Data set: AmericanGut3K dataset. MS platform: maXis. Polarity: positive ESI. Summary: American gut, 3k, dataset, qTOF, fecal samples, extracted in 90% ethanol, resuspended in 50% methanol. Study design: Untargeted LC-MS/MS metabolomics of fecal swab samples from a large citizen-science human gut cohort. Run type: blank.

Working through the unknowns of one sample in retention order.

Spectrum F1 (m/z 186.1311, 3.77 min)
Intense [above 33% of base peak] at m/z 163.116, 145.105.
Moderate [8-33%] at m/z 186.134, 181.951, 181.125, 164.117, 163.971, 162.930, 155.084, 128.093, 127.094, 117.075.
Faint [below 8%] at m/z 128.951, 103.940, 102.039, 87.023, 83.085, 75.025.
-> By mass alone: 83.085 C6H11+.

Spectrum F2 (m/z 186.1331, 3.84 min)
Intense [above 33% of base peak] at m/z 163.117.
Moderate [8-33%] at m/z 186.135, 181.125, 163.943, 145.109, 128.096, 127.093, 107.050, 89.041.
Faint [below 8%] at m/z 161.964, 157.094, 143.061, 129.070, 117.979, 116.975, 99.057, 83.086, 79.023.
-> By mass alone: 83.086 C6H11+.

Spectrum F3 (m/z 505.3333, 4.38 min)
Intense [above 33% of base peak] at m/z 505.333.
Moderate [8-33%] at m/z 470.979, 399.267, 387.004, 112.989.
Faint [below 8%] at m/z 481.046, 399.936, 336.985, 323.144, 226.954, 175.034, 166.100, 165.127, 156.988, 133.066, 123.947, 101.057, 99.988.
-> Tentative composition C26H49O9+. This scan alone may not settle the call.
